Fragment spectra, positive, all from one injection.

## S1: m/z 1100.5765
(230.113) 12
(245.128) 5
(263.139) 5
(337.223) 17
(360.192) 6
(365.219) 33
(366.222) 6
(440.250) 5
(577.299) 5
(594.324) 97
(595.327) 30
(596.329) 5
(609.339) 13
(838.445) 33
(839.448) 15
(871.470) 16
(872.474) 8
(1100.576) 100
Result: Ion formula C55H78N11O13+; adduct and structure open. (p = 0.98). Elutes at 4.7 min.

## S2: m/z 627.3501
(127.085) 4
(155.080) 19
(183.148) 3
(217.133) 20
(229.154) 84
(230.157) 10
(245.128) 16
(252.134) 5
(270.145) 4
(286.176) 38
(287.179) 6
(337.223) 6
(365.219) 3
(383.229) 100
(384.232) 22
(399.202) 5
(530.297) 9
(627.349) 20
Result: Likely Isoleucine, L-prolyl-phenylalanyl-prolylglycyl-prolyl-, CCC(C)C(NC(=O)C1CCCN1C(=O)CNC(=O)C1CCCN1C(=O)C(Cc1ccccc1)NC(=O)C1CCCN1)C(=O)O or a close isomer (C32H46N6O7, [M+H]+). Likely class: Polypeptides. (p = 0.71). Elutes at 4.2 min.
Possible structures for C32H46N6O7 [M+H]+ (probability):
- Isoleucine, L-prolyl-phenylalanyl-prolylglycyl-prolyl-, CCC(C)C(NC(=O)C1CCCN1C(=O)CNC(=O)C1CCCN1C(=O)C(Cc1ccccc1)NC(=O)C1CCCN1)C(=O)O (0.71)
- CC(C)CC(NC(=O)C1CCCN1C(=O)CNC(=O)C1CCCN1C(=O)C(Cc1ccccc1)NC(=O)C1CCCN1)C(=O)O (in silico) (0.03)
- none of these (0.26)

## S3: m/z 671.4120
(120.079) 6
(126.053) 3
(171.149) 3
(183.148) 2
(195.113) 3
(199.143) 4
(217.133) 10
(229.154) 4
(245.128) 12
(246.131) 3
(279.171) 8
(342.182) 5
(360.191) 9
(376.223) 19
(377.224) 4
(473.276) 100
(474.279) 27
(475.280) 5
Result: [M+H]+ of C35H54N6O7; a weak lead is CC(C)CC(NC(=O)C(Cc1ccccc1)NC(=O)C1CCCN1C(=O)C1CCCN1C(=O)C(NC(=O)C(N)C(C)C)C(C)C)C(=O)O or something close to it. (p = 0.58). Elutes at 4.9 min.
Possible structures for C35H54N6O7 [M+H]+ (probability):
- CC(C)CC(NC(=O)C(Cc1ccccc1)NC(=O)C1CCCN1C(=O)C1CCCN1C(=O)C(NC(=O)C(N)C(C)C)C(C)C)C(=O)O (0.58)
- CCC(C)C(NC(=O)C(Cc1ccccc1)NC(=O)C1CCCN1C(=O)C1CCCN1C(=O)C(NC(=O)C(N)C(C)C)C(C)C)C(=O)O (in silico) (0.05)
- none of these (0.37)

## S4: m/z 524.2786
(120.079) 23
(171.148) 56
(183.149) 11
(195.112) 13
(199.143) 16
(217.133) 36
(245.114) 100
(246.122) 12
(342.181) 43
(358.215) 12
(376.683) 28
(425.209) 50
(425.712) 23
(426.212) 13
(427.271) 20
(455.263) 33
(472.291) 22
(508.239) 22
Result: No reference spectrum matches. Formula: undetermined. Elutes at 4.6 min.

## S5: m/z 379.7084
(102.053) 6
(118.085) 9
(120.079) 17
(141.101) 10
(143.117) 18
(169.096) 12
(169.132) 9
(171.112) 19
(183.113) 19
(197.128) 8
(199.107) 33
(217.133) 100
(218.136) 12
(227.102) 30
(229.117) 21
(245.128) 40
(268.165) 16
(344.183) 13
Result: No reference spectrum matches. Formula: undetermined. By mass alone: 118.085 C5H12NO2+, 102.053 C4H8NO2+. Elutes at 4.3 min.

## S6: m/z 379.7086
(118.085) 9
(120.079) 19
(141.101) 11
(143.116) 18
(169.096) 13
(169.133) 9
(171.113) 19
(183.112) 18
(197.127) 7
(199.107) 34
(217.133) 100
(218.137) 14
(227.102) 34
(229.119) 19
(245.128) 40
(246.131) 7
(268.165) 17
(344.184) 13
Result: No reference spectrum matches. Formula: undetermined. By mass alone: 118.085 C5H12NO2+. Elutes at 4.3 min.

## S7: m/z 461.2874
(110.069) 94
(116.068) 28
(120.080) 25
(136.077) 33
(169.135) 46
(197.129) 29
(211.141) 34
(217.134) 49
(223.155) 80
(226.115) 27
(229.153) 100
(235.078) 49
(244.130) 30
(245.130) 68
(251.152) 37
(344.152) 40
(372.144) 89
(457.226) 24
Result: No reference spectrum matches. Formula: undetermined. By mass alone: 120.080 C8H10N+. Elutes at 4.4 min.

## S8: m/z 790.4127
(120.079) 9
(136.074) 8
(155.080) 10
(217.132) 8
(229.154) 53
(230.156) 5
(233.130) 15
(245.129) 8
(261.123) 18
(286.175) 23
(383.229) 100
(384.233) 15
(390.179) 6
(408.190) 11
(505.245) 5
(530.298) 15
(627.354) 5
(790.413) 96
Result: Likely CCC(C)C(NC(=O)C1CCCN1C(=O)CNC(=O)C1CCCN1C(=O)C(Cc1ccccc1)NC(=O)C1CCCN1C(=O)C(N)Cc1ccc(O)cc1)C(=O)O or a close isomer (C41H55N7O9, [M+H]+). (p = 0.72). Elutes at 4.8 min.
Possible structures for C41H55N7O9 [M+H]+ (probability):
- CCC(C)C(NC(=O)C1CCCN1C(=O)CNC(=O)C1CCCN1C(=O)C(Cc1ccccc1)NC(=O)C1CCCN1C(=O)C(N)Cc1ccc(O)cc1)C(=O)O (0.72)
- none of these (0.28)

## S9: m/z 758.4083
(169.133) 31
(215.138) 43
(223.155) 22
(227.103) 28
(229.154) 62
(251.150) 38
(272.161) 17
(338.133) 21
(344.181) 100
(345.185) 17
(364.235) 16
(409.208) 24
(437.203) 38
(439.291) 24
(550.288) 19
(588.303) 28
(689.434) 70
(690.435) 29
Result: Likely formula C37H55N7O10 ([M+H]+, ion C37H56N7O10+). A better scan would help confirm this. (p = 0.80). Elutes at 4.4 min.
Possible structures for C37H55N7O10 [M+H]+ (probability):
- CC(NC(=O)C(N)C(C)C)C(=O)N1CCCC1C(=O)NC(Cc1ccccc1)C(=O)N1CCCC1C(=O)NC(CCC(=O)O)C(=O)NC(C(=O)O)C(C)C (in silico) (0.16)
- none of these (0.84)

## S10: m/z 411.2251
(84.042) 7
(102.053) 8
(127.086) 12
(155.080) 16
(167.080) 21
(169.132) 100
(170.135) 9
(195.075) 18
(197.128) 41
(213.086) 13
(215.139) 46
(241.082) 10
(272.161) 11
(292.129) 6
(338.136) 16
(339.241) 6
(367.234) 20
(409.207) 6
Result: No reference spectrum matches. Formula: undetermined. Precursor loses CO2 to 367.234. By mass alone: 102.053 C4H8NO2+. Elutes at 4.4 min.

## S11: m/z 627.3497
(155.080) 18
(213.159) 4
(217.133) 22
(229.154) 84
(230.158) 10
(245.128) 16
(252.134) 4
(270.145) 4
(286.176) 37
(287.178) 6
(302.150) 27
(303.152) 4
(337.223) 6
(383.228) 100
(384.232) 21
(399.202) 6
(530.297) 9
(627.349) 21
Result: Likely Isoleucine, L-prolyl-phenylalanyl-prolylglycyl-prolyl-, CCC(C)C(NC(=O)C1CCCN1C(=O)CNC(=O)C1CCCN1C(=O)C(Cc1ccccc1)NC(=O)C1CCCN1)C(=O)O or a close isomer (C32H46N6O7, [M+H]+). Likely class: Polypeptides. (p = 0.70). Elutes at 4.2 min.
Possible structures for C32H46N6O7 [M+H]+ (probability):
- Isoleucine, L-prolyl-phenylalanyl-prolylglycyl-prolyl-, CCC(C)C(NC(=O)C1CCCN1C(=O)CNC(=O)C1CCCN1C(=O)C(Cc1ccccc1)NC(=O)C1CCCN1)C(=O)O (0.70)
- CC(C)CC(NC(=O)C1CCCN1C(=O)CNC(=O)C1CCCN1C(=O)C(Cc1ccccc1)NC(=O)C1CCCN1)C(=O)O (in silico) (0.03)
- none of these (0.27)

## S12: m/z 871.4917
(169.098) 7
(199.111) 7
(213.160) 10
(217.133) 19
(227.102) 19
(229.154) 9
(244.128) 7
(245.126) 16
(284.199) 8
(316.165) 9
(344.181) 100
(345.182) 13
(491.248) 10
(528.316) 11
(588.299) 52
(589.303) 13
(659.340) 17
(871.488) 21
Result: Likely formula C43H66N8O11 ([M+H]+, ion C43H67N8O11+). (p = 0.75). Elutes at 4.8 min.

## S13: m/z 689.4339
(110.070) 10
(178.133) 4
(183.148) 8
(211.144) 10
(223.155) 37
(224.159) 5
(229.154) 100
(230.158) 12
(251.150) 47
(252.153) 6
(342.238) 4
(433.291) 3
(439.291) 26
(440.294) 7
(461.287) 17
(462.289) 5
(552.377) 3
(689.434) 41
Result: [M+H]+ of C34H56N8O7; a weak lead is CC(C)CC(NC(=O)C1CCCN1C(=O)C(CC(C)C)NC(=O)C1CCCN1C(=O)C(CC(C)C)NC(=O)C(N)Cc1cnc[nH]1)C(=O)O or something close to it. (p = 0.51). Elutes at 4.3 min.
Possible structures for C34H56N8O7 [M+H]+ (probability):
- CC(C)CC(NC(=O)C1CCCN1C(=O)C(CC(C)C)NC(=O)C1CCCN1C(=O)C(CC(C)C)NC(=O)C(N)Cc1cnc[nH]1)C(=O)O (0.31)
- CC(C)CC(N)C(=O)NC(Cc1cnc[nH]1)C(=O)NC(CC(C)C)C(=O)N1CCCC1C(=O)NC(CC(C)C)C(=O)N1CCCC1C(=O)O (0.04)
- none of these (0.65)

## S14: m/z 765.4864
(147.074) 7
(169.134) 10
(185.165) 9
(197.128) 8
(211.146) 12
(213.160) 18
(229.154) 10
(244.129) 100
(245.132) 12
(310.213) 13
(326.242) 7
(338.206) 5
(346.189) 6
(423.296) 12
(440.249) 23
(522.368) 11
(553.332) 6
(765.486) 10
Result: Likely formula C37H64N8O9 ([M+H]+, ion C37H65N8O9+). (p = 0.74). Elutes at 4.4 min.

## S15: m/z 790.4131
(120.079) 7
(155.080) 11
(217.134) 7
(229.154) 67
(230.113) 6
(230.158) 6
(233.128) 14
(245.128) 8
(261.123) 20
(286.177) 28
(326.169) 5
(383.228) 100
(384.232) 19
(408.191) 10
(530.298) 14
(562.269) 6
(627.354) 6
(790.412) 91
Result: Likely CCC(C)C(NC(=O)C1CCCN1C(=O)CNC(=O)C1CCCN1C(=O)C(Cc1ccccc1)NC(=O)C1CCCN1C(=O)C(N)Cc1ccc(O)cc1)C(=O)O or a close isomer (C41H55N7O9, [M+H]+). (p = 0.72). Elutes at 4.8 min.
Possible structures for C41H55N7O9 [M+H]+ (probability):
- CCC(C)C(NC(=O)C1CCCN1C(=O)CNC(=O)C1CCCN1C(=O)C(Cc1ccccc1)NC(=O)C1CCCN1C(=O)C(N)Cc1ccc(O)cc1)C(=O)O (0.72)
- none of these (0.28)

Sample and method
Sample origin: Staphylococcus aureus
MS platform: impact
Medium: CA-MHB
Strain: D592
Time: 3.00 h
Method: positive polarity, MS2
Data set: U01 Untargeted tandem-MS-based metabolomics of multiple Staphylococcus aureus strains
